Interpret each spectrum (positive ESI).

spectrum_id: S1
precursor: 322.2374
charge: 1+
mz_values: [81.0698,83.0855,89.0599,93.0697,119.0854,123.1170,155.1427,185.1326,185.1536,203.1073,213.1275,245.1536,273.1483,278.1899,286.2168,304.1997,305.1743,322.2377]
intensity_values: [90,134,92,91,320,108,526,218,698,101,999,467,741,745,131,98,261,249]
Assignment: C19H32NO3+; most likely C19H28O3 as [M+NH4]+. No structure assigned. RT 10.4 min.

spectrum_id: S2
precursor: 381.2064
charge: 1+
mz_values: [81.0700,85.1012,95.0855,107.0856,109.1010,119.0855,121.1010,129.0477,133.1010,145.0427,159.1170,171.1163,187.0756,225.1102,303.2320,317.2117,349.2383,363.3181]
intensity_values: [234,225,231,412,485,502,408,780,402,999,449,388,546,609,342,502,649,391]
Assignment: Ion formula C24H29O4+; adduct and structure open. A better scan would help confirm this. RT 10.4 min.
Assigned peaks: 81.0700 = C6H9+; 85.1012 = C6H13+; 95.0855 = C7H11+; 107.0856 = C8H11+; 109.1010 = C8H13+; 119.0855 = C9H11+; 121.1010 = C9H13+; 133.1010 = C10H13+; 159.1170 = C12H15+; 171.1163 = C13H15+; 187.0756 = C12H11O2+

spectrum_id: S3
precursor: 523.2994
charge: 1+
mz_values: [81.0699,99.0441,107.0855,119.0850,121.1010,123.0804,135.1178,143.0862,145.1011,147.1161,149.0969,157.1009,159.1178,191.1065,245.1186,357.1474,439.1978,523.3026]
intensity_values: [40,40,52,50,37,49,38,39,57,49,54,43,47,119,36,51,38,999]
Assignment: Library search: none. Formula: undetermined. Low-mass fragments fit 157.1009 C12H13+, 147.1161 C11H15+, 145.1011 C11H13+, 143.0862 C11H11+, 123.0804 C8H11O+, 121.1010 C9H13+, 119.0850 C9H11+, 107.0855 C8H11+, 99.0441 C5H7O2+, 81.0699 C6H9+. RT 10.4 min.

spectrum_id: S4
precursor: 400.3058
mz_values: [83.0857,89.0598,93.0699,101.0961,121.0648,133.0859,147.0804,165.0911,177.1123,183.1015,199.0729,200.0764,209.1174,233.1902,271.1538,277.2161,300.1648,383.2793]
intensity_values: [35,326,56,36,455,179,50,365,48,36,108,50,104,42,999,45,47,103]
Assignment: Tentatively Triton X-45(n=4), CC(C)(C)CC(C)(C)c1ccc(OCCOCCOCCOCCO)cc1 or a related isomer (C22H38O5, [M+NH4]+). RT 10.4 min.
Assigned peaks: 93.0699 = C7H9+; 121.0648 = C8H9O+; 147.0804 = C10H11O+; 165.0911 = C10H13O2+; 209.1174 = C12H17O3+; 271.1538 = C14H23O5+; 383.2793 = C22H39O5+ (NH3 lost)
Ranked candidates for C22H38O5 [M+NH4]+: 0.35 Triton X-45(n=4), CC(C)(C)CC(C)(C)c1ccc(OCCOCCOCCOCCO)cc1; 0.65 something else

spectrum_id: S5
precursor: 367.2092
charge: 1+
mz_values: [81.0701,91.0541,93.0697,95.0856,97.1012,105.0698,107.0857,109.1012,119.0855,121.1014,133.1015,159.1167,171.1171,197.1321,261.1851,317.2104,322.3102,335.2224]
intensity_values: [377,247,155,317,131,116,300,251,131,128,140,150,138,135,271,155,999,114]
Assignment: C18H32NaO6+; most likely C18H32O6 as [M+Na]+. No structure assigned. A better scan would help confirm this. RT 10.4 min.
Assigned peaks: 81.0701 = C6H9+; 91.0541 = C7H7+; 93.0697 = C7H9+; 95.0856 = C7H11+; 97.1012 = C7H13+; 105.0698 = C8H9+; 107.0857 = C8H11+; 109.1012 = C8H13+; 119.0855 = C9H11+; 121.1014 = C9H13+; 133.1015 = C10H13+; 159.1167 = C12H15+; 171.1171 = C13H15+; 197.1321 = C15H17+; 261.1851 = C17H25O2+

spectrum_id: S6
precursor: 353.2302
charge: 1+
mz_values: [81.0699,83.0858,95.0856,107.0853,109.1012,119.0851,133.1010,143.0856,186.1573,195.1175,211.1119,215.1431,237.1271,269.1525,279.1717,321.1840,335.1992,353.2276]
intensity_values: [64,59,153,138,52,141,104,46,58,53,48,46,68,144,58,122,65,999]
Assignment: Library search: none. Formula: undetermined. Low-mass fragments fit 143.0856 C11H11+, 133.1010 C10H13+, 119.0851 C9H11+, 109.1012 C8H13+, 107.0853 C8H11+, 95.0856 C7H11+, 83.0858 C6H11+, 81.0699 C6H9+. RT 10.5 min.

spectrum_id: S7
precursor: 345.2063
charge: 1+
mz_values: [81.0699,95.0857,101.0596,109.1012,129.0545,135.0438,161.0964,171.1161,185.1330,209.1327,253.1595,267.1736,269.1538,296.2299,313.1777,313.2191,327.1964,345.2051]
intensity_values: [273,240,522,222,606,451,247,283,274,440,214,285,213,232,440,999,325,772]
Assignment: Ion formula C21H29O4+; adduct and structure open. RT 10.5 min.
Assigned peaks: 81.0699 = C6H9+; 95.0857 = C7H11+; 101.0596 = C5H9O2+; 109.1012 = C8H13+; 129.0545 = C6H9O3+; 135.0438 = C8H7O2+; 161.0964 = C11H13O+; 171.1161 = C13H15+; 185.1330 = C14H17+; 209.1327 = C16H17+; 253.1595 = C18H21O+ (C3H8O3 lost); 267.1736 = C19H23O+ (C2H6O3 lost); 269.1538 = C18H21O2+ (C3H8O2 lost); 327.1964 = C21H27O3+ (H2O lost); 345.2051 = C21H29O4+ precursor

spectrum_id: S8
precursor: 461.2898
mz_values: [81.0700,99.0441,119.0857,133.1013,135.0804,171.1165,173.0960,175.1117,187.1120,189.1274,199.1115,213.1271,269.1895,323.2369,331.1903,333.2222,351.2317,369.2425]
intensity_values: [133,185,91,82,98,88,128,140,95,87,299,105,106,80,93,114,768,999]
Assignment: C27H41O6+; most likely C27H40O6 as [M+H]+. No structure assigned. RT 10.5 min.
Assigned peaks: 81.0700 = C6H9+; 99.0441 = C5H7O2+; 119.0857 = C9H11+; 133.1013 = C10H13+; 135.0804 = C9H11O+; 171.1165 = C13H15+; 173.0960 = C12H13O+; 175.1117 = C12H15O+; 187.1120 = C13H15O+; 189.1274 = C13H17O+; 199.1115 = C14H15O+; 213.1271 = C15H17O+; 269.1895 = C19H25O+; 323.2369 = C23H31O+; 331.1903 = C20H27O4+; 333.2222 = C24H29O+; 351.2317 = C24H31O2+; 369.2425 = C24H33O3+ (C3H8O3 lost)

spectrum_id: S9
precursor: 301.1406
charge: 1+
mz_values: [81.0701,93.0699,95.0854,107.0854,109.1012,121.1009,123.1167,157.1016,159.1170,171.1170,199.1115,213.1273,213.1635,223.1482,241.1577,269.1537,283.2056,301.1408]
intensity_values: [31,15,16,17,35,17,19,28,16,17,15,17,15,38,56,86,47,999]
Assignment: C16H22NaO4+; most likely C16H22O4 as [M+Na]+. No structure assigned. RT 10.6 min.
Assigned peaks: 81.0701 = C6H9+; 93.0699 = C7H9+; 95.0854 = C7H11+; 107.0854 = C8H11+; 109.1012 = C8H13+; 121.1009 = C9H13+; 123.1167 = C9H15+; 157.1016 = C12H13+; 159.1170 = C12H15+; 171.1170 = C13H15+; 199.1115 = C14H15O+; 213.1273 = C15H17O+ (CH5NaO3 lost); 301.1408 = C16H22NaO4+ precursor

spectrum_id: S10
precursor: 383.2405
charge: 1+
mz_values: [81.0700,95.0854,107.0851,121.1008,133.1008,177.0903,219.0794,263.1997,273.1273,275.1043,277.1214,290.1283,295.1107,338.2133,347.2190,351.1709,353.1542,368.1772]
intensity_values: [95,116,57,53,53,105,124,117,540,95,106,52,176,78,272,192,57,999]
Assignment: Ion formula C19H36NaO6+; adduct and structure open. Another ion of the same compound would help confirm this. RT 10.6 min.

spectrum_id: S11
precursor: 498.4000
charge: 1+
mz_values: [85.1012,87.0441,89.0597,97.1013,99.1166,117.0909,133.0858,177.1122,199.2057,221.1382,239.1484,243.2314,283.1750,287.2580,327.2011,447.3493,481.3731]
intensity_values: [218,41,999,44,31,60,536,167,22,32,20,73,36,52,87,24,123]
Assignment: Tentatively CCCCCCCCCCCOCCOCCOCCOCCOCCOCCOCCO or a related isomer (C25H52O8, [M+NH4]+). Class: Organooxygen compounds. RT 10.6 min.
Assigned peaks: 85.1012 = C6H13+; 87.0441 = C4H7O2+; 89.0597 = C4H9O2+; 97.1013 = C7H13+; 117.0909 = C6H13O2+; 133.0858 = C6H13O3+; 177.1122 = C8H17O4+; 243.2314 = C15H31O2+; 327.2011 = C14H31O8+; 481.3731 = C25H53O8+ (NH3 lost)
Ranked candidates for C25H52O8 [M+NH4]+: 0.56 CCCCCCCCCCCOCCOCCOCCOCCOCCOCCOCCO; 0.44 something else

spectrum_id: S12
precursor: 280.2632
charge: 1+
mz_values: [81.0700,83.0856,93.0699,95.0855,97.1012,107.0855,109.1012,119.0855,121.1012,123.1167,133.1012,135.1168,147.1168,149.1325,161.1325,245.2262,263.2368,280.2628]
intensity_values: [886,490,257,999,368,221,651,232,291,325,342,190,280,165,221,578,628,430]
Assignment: Probably FA 18:2 amide, C18H33NO, as [M+H]+. RT 10.6 min.
Assigned peaks: 81.0700 = C6H9+; 83.0856 = C6H11+; 93.0699 = C7H9+; 95.0855 = C7H11+; 97.1012 = C7H13+; 107.0855 = C8H11+; 109.1012 = C8H13+; 119.0855 = C9H11+; 121.1012 = C9H13+; 123.1167 = C9H15+; 133.1012 = C10H13+; 135.1168 = C10H15+; 147.1168 = C11H15+; 149.1325 = C11H17+; 245.2262 = C18H29+ (H2O + NH3 lost); 263.2368 = C18H31O+ (NH3 lost); 280.2628 = C18H34NO+ precursor

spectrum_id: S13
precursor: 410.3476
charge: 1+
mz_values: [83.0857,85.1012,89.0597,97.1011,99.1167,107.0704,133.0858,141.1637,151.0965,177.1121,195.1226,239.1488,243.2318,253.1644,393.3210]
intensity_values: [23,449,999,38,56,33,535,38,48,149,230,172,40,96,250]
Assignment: Tentatively 2-[2-[2-[2-(2-undecoxyethoxy)ethoxy]ethoxy]ethoxy]ethanol, CCCCCCCCCCCOCCOCCOCCOCCOCCO or a related isomer (C21H44O6, [M+NH4]+). Class: Organooxygen compounds. RT 10.6 min.
Assigned peaks: 85.1012 = C6H13+; 99.1167 = C7H15+; 151.0965 = C6H15O4+; 195.1226 = C8H19O5+; 239.1488 = C10H23O6+; 253.1644 = C11H25O6+; 393.3210 = C21H45O6+ (NH3 lost)
Ranked candidates for C21H44O6 [M+NH4]+: 0.66 2-[2-[2-[2-(2-undecoxyethoxy)ethoxy]ethoxy]ethoxy]ethanol, CCCCCCCCCCCOCCOCCOCCOCCOCCO; 0.05 CC(C)CCCCCCCCOCCOCCOCCOCCOCCO; 0.29 something else

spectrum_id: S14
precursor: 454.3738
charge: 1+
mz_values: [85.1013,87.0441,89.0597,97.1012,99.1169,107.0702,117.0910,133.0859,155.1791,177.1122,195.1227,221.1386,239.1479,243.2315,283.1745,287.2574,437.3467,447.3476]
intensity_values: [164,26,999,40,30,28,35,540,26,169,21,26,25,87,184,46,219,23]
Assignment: Tentatively CCCCCCCCCCCOCCOCCOCCOCCOCCOCCO or a related isomer (C23H48O7, [M+NH4]+). Class: Organooxygen compounds. RT 10.6 min.
Assigned peaks: 85.1013 = C6H13+; 89.0597 = C4H9O2+; 97.1012 = C7H13+; 133.0859 = C6H13O3+; 177.1122 = C8H17O4+; 243.2315 = C15H31O2+; 283.1745 = C12H27O7+; 437.3467 = C23H49O7+ (NH3 lost)
Ranked candidates for C23H48O7 [M+NH4]+: 0.66 CCCCCCCCCCCOCCOCCOCCOCCOCCOCCO; 0.34 something else

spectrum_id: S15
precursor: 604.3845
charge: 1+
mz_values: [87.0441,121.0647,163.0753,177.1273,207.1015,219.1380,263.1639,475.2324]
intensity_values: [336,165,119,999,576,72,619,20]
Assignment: [M+NH4]+ of C34H50O8, probably Cc1cc(CCC(=O)OCCOCCOCCOC(=O)CCc2cc(C)c(O)c(C(C)(C)C)c2)cc(C(C)(C)C)c1O. Class: Benzene and substituted derivatives. RT 10.6 min.
Assigned peaks: 87.0441 = C4H7O2+; 121.0647 = C8H9O+; 163.0753 = C10H11O2+; 177.1273 = C12H17O+ (piece *Cc1cc(C)c(O)c(C(C)(C)C)c1); 207.1015 = C12H15O3+; 219.1380 = C14H19O2+ (piece *C(=O)CCc1cc(C)c(O)c(C(C)(C)C)c1); 263.1639 = C16H23O3+ (piece *CCOC(=O)CCc1cc(C)c(O)c(C(C)(C)C)c1)
Ranked candidates for C34H50O8 [M+NH4]+: 0.85 Cc1cc(CCC(=O)OCCOCCOCCOC(=O)CCc2cc(C)c(O)c(C(C)(C)C)c2)cc(C(C)(C)C)c1O; 0.15 something else

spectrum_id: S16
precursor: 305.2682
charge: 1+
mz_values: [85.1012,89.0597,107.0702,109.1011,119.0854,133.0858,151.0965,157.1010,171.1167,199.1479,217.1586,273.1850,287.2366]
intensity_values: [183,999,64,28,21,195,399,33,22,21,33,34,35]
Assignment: [M+H]+ of C17H36O4; probably 2-[2-(2-undecoxyethoxy)ethoxy]ethanol, CCCCCCCCCCCOCCOCCOCCO or a near isomer. Class: Organooxygen compounds. RT 10.7 min.
Assigned peaks: 85.1012 = C6H13+; 107.0702 = C4H11O3+; 151.0965 = C6H15O4+
Ranked candidates for C17H36O4 [M+H]+: 0.70 2-[2-(2-undecoxyethoxy)ethoxy]ethanol, CCCCCCCCCCCOCCOCCOCCO; 0.03 2-[2-[2-(8-methyldecoxy)ethoxy]ethoxy]ethanol, CCC(C)CCCCCCCOCCOCCOCCO; 0.27 something else

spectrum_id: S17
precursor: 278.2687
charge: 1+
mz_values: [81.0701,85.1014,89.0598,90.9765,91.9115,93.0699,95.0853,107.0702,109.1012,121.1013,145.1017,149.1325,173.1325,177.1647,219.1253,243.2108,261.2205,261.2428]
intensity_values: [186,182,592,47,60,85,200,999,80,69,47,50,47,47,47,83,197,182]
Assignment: Tentatively 2-(2-undecoxyethoxy)ethanol, CCCCCCCCCCCOCCOCCO or a related isomer (C15H32O3, [M+NH4]+). RT 10.7 min.
Assigned peaks: 81.0701 = C6H9+; 85.1014 = C6H13+; 93.0699 = C7H9+; 95.0853 = C7H11+; 107.0702 = C4H11O3+; 109.1012 = C8H13+; 121.1013 = C9H13+; 149.1325 = C11H17+; 261.2428 = C15H33O3+ (NH3 lost)
Ranked candidates for C15H32O3 [M+NH4]+: 0.32 2-(2-undecoxyethoxy)ethanol, CCCCCCCCCCCOCCOCCO; 0.68 something else

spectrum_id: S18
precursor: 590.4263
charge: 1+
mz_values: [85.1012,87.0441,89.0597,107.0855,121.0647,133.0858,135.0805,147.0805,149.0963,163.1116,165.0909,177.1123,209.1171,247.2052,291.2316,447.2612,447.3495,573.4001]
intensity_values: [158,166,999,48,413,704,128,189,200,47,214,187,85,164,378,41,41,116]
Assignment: Tentatively CCCCCCCCCc1ccc(OCCOCCOCCOCCOCCOCCOCCOCCO)cc1 or a related isomer (C31H56O9, [M+NH4]+). Class: Phenol ethers. RT 10.7 min.
Assigned peaks: 85.1012 = C6H13+; 87.0441 = C4H7O2+; 107.0855 = C8H11+; 121.0647 = C8H9O+; 135.0805 = C9H11O+; 147.0805 = C10H11O+; 149.0963 = C10H13O+; 163.1116 = C11H15O+; 165.0909 = C10H13O2+; 209.1171 = C12H17O3+; 247.2052 = C17H27O+; 291.2316 = C19H31O2+; 573.4001 = C31H57O9+ (NH3 lost)
Ranked candidates for C31H56O9 [M+NH4]+: 0.30 CCCCCCCCCc1ccc(OCCOCCOCCOCCOCCOCCOCCOCCO)cc1; 0.20 CCCCCCC(C)(C)c1ccc(OCCOCCOCCOCCOCCOCCOCCOCCO)cc1; 0.50 something else

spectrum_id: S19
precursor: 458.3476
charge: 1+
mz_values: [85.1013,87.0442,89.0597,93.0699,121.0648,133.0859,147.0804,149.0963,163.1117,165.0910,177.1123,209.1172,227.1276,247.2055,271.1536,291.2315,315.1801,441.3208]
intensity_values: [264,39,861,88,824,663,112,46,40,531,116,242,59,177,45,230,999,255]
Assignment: Tentatively CCCCCCCCCc1ccc(OCCOCCOCCOCCOCCO)cc1 or a related isomer (C25H44O6, [M+NH4]+). Class: Benzene and substituted derivatives. RT 10.7 min.
Assigned peaks: 85.1013 = C6H13+; 93.0699 = C7H9+; 121.0648 = C8H9O+; 147.0804 = C10H11O+; 149.0963 = C10H13O+; 163.1117 = C11H15O+; 165.0910 = C10H13O2+; 209.1172 = C12H17O3+; 227.1276 = C12H19O4+; 247.2055 = C17H27O+; 271.1536 = C14H23O5+; 315.1801 = C16H27O6+; 441.3208 = C25H45O6+ (NH3 lost)
Ranked candidates for C25H44O6 [M+NH4]+: 0.28 CCCCCCC(C)(C)c1ccc(OCCOCCOCCOCCOCCO)cc1; 0.14 CCCCCCCCCc1ccc(OCCOCCOCCOCCOCCO)cc1; 0.58 something else

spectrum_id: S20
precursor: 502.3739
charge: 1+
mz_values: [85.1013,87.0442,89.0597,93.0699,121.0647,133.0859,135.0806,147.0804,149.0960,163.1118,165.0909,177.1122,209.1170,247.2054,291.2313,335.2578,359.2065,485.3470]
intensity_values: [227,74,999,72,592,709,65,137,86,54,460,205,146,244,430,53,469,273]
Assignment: Tentatively CCCCCCCCCc1ccc(OCCOCCOCCOCCOCCOCCO)cc1 or a related isomer (C27H48O7, [M+NH4]+). Class: Benzene and substituted derivatives. RT 10.7 min.
Assigned peaks: 85.1013 = C6H13+; 87.0442 = C4H7O2+; 93.0699 = C7H9+; 121.0647 = C8H9O+; 135.0806 = C9H11O+; 147.0804 = C10H11O+; 149.0960 = C10H13O+; 163.1118 = C11H15O+; 165.0909 = C10H13O2+; 209.1170 = C12H17O3+; 247.2054 = C17H27O+; 359.2065 = C18H31O7+; 485.3470 = C27H49O7+ (NH3 lost)
Ranked candidates for C27H48O7 [M+NH4]+: 0.21 CCCCCCC(C)(C)c1ccc(OCCOCCOCCOCCOCCOCCO)cc1; 0.14 CCCCCCCCCc1ccc(OCCOCCOCCOCCOCCOCCO)cc1; 0.65 something else

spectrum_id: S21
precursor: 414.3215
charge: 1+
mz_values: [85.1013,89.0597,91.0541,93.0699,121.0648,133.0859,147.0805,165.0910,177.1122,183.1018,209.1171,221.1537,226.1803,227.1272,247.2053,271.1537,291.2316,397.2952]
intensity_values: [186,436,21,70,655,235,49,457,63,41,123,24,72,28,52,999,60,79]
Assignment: C23H44NO5+; most likely C23H40O5 as [M+NH4]+. No structure assigned. RT 10.7 min.
Assigned peaks: 85.1013 = C6H13+; 93.0699 = C7H9+; 121.0648 = C8H9O+; 147.0805 = C10H11O+; 165.0910 = C10H13O2+; 183.1018 = C10H15O3+; 209.1171 = C12H17O3+; 226.1803 = C13H24NO2+; 271.1537 = C14H23O5+; 397.2952 = C23H41O5+ (NH3 lost)
Ranked candidates for C23H40O5 [M+NH4]+: 0.30 CCCCCCC(C)(C)c1ccc(OCCOCCOCCOCCO)cc1; 0.70 something else

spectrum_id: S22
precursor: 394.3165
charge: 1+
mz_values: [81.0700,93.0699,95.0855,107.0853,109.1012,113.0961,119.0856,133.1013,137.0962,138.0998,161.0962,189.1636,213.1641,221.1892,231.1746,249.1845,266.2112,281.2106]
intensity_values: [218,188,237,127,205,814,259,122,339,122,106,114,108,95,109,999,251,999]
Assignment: C20H44NO6+; most likely C20H40O6 as [M+NH4]+. No structure assigned. A better scan would help confirm this. RT 10.8 min.
Assigned peaks: 81.0700 = C6H9+; 93.0699 = C7H9+; 95.0855 = C7H11+; 107.0853 = C8H11+; 109.1012 = C8H13+; 113.0961 = C7H13O+; 119.0856 = C9H11+; 133.1013 = C10H13+; 137.0962 = C9H13O+; 161.0962 = C11H13O+; 189.1636 = C14H21+; 213.1641 = C16H21+; 281.2106 = C17H29O3+
Ranked candidates for C20H40O6 [M+NH4]+: 0.27 2-[2-[2-(2-dodecoxyethoxy)ethoxy]ethoxy]acetic acid, CCCCCCCCCCCCOCCOCCOCCOCC(=O)O; 0.73 something else

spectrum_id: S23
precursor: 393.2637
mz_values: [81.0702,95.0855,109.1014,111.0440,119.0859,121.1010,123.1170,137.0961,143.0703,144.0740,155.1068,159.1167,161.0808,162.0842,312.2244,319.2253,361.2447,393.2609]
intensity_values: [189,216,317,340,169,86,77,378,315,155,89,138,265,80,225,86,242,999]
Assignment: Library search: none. Ranked ion formulas (unconfirmed): C23H37O5+, score 0.63. If C23H37O5+: fragment formulas: 319.2253 C20H31O3+, 161.0808 C7H13O4+, 159.1167 C12H15+, 155.1068 C9H15O2+, 143.0703 C7H11O3+, 137.0961 C9H13O+, 123.1170 C9H15+, 121.1010 C9H13+, 119.0859 C9H11+, 111.0440 C6H7O2+, 109.1014 C8H13+, 95.0855 C7H11+, 81.0702 C6H9+. RT 10.8 min.

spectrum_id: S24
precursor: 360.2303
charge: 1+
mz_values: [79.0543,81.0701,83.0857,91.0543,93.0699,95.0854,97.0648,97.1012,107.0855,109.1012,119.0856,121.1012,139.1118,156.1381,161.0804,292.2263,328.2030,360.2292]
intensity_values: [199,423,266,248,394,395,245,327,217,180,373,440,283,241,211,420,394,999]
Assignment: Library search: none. Ranked ion formulas (unconfirmed): C18H35NO4P+, score 0.27. Losses from the precursor: CH4O to 328.2030. Low-mass fragments fit 156.1381 C9H18NO+, 139.1118 C9H15O+, 121.1012 C9H13+, 119.0856 C9H11+, 109.1012 C8H13+, 107.0855 C8H11+, 97.1012 C7H13+, 97.0648 C6H9O+, 95.0854 C7H11+, 93.0699 C7H9+, 91.0543 C7H7+, 83.0857 C6H11+, 81.0701 C6H9+, 79.0543 C6H7+. Commonly read as 91.0543 (benzyl or tropylium), though other structures fit. RT 10.8 min.

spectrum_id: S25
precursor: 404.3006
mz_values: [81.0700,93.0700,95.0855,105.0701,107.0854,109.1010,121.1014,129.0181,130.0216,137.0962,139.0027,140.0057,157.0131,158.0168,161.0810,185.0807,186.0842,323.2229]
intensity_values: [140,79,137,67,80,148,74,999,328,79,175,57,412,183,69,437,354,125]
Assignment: C21H42NO6+; most likely C21H38O6 as [M+NH4]+. No structure assigned. A better scan would help confirm this. RT 10.8 min.
Assigned peaks: 81.0700 = C6H9+; 93.0700 = C7H9+; 95.0855 = C7H11+; 105.0701 = C8H9+; 107.0854 = C8H11+; 109.1010 = C8H13+; 121.1014 = C9H13+; 129.0181 = C5H5O4+; 137.0962 = C9H13O+; 157.0131 = C6H5O5+; 161.0810 = C7H13O4+; 185.0807 = C9H13O4+; 323.2229 = C19H31O4+ (C2H11NO2 lost)

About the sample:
Source given for the study: environmental samples
MS platform: Q Exactive
Run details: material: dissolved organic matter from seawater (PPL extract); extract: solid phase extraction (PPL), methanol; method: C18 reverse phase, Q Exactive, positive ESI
Project: Lab ETNP 2017 and 2018
Keywords: DOM, marine metabolomes
